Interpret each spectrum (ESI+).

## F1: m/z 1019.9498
95.0852 11 C7H11+
97.1008 4 C7H13+
107.0853 5 C8H11+
109.1009 10 C8H13+
121.1011 6 C9H13+
123.1165 6 C9H15+
135.1167 10 C10H15+
147.1167 15 C11H15+
149.1322 8 C11H17+
159.1172 4 C12H15+
161.1325 13 C12H17+
163.1482 4 C12H19+
175.1482 7 C13H19+
189.1637 5 C14H21+
205.1946 3 C15H25+
215.1794 4 C16H23+
219.2099 4 C16H27+
243.2102 4 C18H27+
247.2421 5 C18H31+
257.2271 4
259.2421 4 C19H31+
287.2729 5 C21H35+
367.3340 4
369.3512 35 C27H45+
407.3674 4 C30H47+
649.5876 5
651.6020 4
663.6046 3 C46H79O2+
689.6190 9
697.6647 8 C51H85+
703.6400 4 C49H83O2+
731.6704 3 C51H87O2+
737.6964 12 C54H89+
743.6678 5 C52H87O2+
757.6760 4
1019.9489 100 C72H123O2+ precursor
Annotation: Likely formula C72H122O2 ([M+H]+, ion C72H123O2+). This scan alone may not settle the call. Eluted at 29.5 min.
Ranked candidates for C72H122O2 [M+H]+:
  CC(C)CCCC(C)C1CCC2C3CC=C4CC(CCCCCCCCC=CCCCCCCCC(=O)OC5CCC6(C)C(=CCC7C6CCC6(C)C(C(C)CCCC(C)C)CCC76)C5)CCC4(C)C3CCC12C 25%
  not listed 75%

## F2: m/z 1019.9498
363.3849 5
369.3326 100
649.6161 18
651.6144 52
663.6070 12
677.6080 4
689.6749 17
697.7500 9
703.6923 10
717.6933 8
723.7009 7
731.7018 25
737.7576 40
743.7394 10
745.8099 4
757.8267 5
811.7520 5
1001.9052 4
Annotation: Ion formula probably C72H123O2+. This scan alone may not settle the call. Much of the strong signal is not assigned to this ion. Eluted at 29.5 min.

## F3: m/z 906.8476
577.5748 10
605.6972 100 C43H89+
607.4920 52
633.6014 14
889.8281 6
Annotation: Ion formula probably C57H112NO6+. Eluted at 29.5 min.

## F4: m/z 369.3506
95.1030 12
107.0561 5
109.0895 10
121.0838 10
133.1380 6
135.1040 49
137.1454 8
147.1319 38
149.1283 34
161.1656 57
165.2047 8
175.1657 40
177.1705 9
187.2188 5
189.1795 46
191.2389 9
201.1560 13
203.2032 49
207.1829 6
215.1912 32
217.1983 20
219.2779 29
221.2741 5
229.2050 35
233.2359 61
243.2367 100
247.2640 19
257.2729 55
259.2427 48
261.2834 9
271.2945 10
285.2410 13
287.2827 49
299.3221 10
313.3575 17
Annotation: Ion formula probably C27H45+. This scan alone may not settle the call. Much of the strong signal is not assigned to this ion. Eluted at 29.5 min.

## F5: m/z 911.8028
599.6000 10
605.6800 8
607.6883 4
627.6753 100
628.6676 8
629.6597 41 C44H85O+
630.6021 4
655.6913 13
Annotation: Likely formula C57H108O6 ([M+Na]+, ion C57H108NaO6+). Likely class: Glycerolipids. This scan alone may not settle the call. Eluted at 29.5 min.

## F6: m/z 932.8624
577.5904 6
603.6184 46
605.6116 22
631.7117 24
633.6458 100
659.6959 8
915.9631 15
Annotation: Ion formula probably C59H114NO6+. Eluted at 29.5 min.

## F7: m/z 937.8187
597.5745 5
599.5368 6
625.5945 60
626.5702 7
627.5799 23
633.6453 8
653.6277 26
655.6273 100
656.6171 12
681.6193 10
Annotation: Ion formula C59H110NaO6+; adduct and structure open. This scan alone may not settle the call. Eluted at 29.5 min.

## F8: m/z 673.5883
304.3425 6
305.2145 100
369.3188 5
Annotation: Ion formula C45H78NaO2+; adduct and structure open. This scan alone may not settle the call. Much of the strong signal is not assigned to this ion. Eluted at 29.6 min.

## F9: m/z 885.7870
573.4846 5 C35H66NaO4+
579.5838 9
601.5773 100 C37H77O5+
602.5878 6
607.6180 6
629.6039 63
Annotation: Likely formula C55H106O6 ([M+Na]+, ion C55H106NaO6+). This scan alone may not settle the call. Eluted at 29.6 min.

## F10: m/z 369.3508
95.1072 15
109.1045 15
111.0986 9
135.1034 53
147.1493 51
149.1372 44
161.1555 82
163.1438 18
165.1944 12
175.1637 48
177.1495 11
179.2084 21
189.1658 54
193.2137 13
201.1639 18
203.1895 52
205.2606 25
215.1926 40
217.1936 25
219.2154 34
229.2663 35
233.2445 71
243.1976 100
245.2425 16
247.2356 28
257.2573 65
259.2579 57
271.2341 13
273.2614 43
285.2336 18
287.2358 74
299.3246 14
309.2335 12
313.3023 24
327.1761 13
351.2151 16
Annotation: By mass alone: 163.1438 C7H19N2O2+, 147.1493 C7H19N2O+. Eluted at 29.7 min.

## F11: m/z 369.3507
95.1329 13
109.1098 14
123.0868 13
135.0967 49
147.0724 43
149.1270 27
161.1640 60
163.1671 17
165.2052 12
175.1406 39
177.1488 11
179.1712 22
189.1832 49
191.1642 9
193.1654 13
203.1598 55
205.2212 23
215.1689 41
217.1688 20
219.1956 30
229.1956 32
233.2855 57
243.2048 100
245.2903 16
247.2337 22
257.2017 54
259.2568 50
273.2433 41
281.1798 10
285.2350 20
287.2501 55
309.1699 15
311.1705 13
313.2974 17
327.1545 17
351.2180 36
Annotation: Ion formula probably C27H45+. This scan alone may not settle the call. Much of the strong signal is not assigned to this ion. Eluted at 30.0 min.

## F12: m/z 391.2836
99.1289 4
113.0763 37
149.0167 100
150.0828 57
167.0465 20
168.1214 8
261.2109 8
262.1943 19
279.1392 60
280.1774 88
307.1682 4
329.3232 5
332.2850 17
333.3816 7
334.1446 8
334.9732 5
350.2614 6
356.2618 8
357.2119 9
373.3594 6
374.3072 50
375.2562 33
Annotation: Ion formula probably C24H39O4+. This scan alone may not settle the call. Much of the strong signal is not assigned to this ion. Eluted at 30.0 min.

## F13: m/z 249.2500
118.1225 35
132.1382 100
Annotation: No annotation. Eluted at 30.0 min.

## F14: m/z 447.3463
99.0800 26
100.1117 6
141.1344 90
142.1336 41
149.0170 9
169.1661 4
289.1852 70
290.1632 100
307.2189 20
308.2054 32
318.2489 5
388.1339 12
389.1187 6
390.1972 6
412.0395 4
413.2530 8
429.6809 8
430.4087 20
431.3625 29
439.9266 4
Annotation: Ion formula probably C28H47O4+. Much of the strong signal is not assigned to this ion. Eluted at 30.1 min.

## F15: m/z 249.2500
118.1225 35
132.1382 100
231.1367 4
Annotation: No confident match or formula. Eluted at 30.1 min.

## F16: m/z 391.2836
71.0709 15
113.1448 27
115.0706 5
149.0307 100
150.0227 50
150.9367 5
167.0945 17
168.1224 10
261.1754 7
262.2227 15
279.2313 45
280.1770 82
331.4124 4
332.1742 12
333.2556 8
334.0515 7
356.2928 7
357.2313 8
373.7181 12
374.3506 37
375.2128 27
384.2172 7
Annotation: Ion formula C24H39O4+; adduct and structure open. This scan alone may not settle the call. Much of the strong signal is not assigned to this ion. Eluted at 30.2 min.

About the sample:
Sample origin: Homo sapiens
Instrument: LTQ Velos ETD
Material: blood plasma
Method: LC-MS/MS lipidomics, positive mode
Project: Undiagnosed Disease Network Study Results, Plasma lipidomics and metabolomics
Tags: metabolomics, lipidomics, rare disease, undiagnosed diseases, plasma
